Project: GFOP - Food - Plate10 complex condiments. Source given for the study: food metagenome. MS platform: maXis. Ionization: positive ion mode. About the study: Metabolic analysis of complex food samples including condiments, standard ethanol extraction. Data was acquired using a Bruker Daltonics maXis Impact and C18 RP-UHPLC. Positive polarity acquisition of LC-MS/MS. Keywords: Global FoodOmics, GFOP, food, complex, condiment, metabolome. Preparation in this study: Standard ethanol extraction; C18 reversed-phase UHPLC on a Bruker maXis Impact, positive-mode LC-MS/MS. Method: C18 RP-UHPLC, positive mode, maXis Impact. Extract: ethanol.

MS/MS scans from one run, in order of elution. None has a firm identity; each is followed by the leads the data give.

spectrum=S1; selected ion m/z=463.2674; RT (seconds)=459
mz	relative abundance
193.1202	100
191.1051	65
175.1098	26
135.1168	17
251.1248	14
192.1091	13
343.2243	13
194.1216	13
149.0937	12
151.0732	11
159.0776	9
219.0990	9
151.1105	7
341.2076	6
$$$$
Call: C24H40NaO7+; most likely C24H40O7 as [M+Na]+. No structure assigned. Another ion of the same compound would help confirm this.
Peak assignments: 149.0937: C8H14NaO+ | 151.0732: C7H12NaO2+ | 159.0776: C9H12NaO+ | 175.1098: C10H16NaO+ | 191.1051: C10H16NaO2+ | 193.1202: C10H18NaO2+ | 219.0990: C11H16NaO3+ | 251.1248: C12H20NaO4+ | 341.2076: C20H30NaO3+

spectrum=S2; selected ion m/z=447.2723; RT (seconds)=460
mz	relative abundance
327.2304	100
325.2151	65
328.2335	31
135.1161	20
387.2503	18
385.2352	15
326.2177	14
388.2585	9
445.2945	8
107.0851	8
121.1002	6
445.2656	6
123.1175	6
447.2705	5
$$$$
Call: C24H40NaO6+; most likely C24H40O6 as [M+Na]+. No structure assigned. Class: Prenol lipids.
Peak assignments: 107.0851: C8H11+ | 387.2503: C22H36NaO4+ (loss of C2H4O2)

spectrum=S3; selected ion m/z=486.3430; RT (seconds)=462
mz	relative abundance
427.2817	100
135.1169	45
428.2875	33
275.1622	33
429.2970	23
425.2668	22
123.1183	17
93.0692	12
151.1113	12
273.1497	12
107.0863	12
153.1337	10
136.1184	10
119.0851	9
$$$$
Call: C26H48NO7+; most likely C26H44O7 as [M+NH4]+. No structure assigned. Much of the strong signal is not assigned to this ion.

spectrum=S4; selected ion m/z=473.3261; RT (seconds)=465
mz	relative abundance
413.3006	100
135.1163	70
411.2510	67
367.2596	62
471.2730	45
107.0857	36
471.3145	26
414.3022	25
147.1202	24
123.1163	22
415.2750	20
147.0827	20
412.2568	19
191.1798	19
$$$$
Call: Tentative composition C29H45O5+.

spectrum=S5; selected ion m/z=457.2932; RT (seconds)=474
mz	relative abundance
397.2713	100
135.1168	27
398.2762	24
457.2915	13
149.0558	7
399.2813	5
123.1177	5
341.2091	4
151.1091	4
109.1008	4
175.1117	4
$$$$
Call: Tentative composition C26H42NaO5+.
Peak assignments: 109.1008: C8H13+ | 175.1117: C12H15O+ | 341.2091: C20H30NaO3+ | 397.2713: C24H38NaO3+ (loss of C2H4O2) | 457.2915: C26H42NaO5+ precursor

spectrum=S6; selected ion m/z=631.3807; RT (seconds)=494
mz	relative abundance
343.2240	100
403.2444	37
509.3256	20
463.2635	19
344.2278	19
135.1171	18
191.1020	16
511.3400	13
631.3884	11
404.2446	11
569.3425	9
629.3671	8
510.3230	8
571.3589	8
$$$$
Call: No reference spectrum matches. No formula scored well.

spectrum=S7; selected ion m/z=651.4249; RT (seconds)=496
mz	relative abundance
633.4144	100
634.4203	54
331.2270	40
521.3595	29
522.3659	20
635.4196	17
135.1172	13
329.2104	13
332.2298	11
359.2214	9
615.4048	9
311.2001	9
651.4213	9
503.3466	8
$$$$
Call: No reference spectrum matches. No formula scored well. Neutral losses: H2O to 633.4144.

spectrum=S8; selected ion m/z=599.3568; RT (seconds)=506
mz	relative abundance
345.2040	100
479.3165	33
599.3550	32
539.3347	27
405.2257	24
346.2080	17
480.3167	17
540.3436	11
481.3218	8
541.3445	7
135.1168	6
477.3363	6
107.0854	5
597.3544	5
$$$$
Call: C33H52NaO8+; most likely C33H52O8 as [M+Na]+. No structure assigned.
Peak assignments: 107.0854: C8H11+ | 479.3165: C31H43O4+ | 539.3347: C31H48NaO6+ (loss of C2H4O2) | 599.3550: C33H52NaO8+ precursor

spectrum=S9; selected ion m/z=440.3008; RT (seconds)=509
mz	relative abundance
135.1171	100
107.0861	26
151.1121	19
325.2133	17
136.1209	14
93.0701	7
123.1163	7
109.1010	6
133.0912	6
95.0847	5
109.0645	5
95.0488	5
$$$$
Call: Tentative composition C24H42NO6+.
Peak assignments: 93.0701: C7H9+ | 95.0488: C6H7O+ | 95.0847: C7H11+ | 107.0861: C8H11+ | 109.0645: C7H9O+ | 109.1010: C8H13+

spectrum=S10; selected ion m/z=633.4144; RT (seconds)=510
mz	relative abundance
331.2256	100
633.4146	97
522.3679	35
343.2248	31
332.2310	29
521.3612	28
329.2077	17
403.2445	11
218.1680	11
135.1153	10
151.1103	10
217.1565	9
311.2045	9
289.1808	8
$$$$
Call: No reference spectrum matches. No formula scored well.

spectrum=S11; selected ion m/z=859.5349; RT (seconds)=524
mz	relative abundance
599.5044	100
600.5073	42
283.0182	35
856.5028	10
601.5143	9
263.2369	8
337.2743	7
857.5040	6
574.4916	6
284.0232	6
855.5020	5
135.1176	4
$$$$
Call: Tentatively the lipid PI 36:4 (C45H79O13P, [M+H]+).
Peak assignments: 263.2369: C18H31O+ | 337.2743: C21H37O3+ | 599.5044: C39H67O4+

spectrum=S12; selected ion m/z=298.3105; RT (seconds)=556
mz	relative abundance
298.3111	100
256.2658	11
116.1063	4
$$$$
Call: The ion is C19H40NO+. A better scan would help confirm this.

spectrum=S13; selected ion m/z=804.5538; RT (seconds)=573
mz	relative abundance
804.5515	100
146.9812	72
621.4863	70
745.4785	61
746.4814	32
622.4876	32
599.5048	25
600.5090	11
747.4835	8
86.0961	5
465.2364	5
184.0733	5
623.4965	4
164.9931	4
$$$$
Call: Tentatively the lipid PC 36:4 (C44H80NO8P, [M+Na]+).
Peak assignments: 86.0961: C5H12N+ | 146.9812: C2H5NaO4P+ | 164.9931: C2H7NaO5P+ | 465.2364: C23H39NaO6P+ | 599.5048: C39H67O4+ | 745.4785: C41H71NaO8P+ (loss of C3H9N) | 746.4814: C41H72NaO8P+• | 804.5515: C44H80NNaO8P+ precursor

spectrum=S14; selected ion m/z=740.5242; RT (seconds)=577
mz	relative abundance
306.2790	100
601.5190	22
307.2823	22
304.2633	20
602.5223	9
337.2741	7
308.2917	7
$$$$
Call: Likely LNAPE 18:2/N-18:2, CCCCCC=CCC=CCCCCCCCC(=O)NCCOP(=O)(O)OCC(O)COC(=O)CCCCCCCC=CCC=CCCCCC or a close isomer (C41H74NO8P, [M+H]+). Class: Glycerophospholipids.
Peak assignments: 304.2633: C20H34NO+ | 306.2790: C20H36NO+ | 337.2741: C21H37O3+ | 601.5190: C39H69O4+
Chance of each structure for C41H74NO8P [M+H]+: LNAPE 18:2/N-18:2, CCCCCC=CCC=CCCCCCCCC(=O)NCCOP(=O)(O)OCC(O)COC(=O)CCCCCCCC=CCC=CCCCCC 0.76 | none of these 0.24

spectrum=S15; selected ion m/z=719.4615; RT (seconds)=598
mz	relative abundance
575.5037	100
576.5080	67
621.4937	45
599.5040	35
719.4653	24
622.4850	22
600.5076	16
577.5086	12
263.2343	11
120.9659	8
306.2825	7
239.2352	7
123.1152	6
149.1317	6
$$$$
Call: Tentative composition C39H69NaO8P+.
Peak assignments: 149.1317: C11H17+ | 239.2352: C16H31O+ | 263.2343: C16H32NaO+ | 599.5040: C37H68NaO4+ | 719.4653: C39H69NaO8P+ precursor
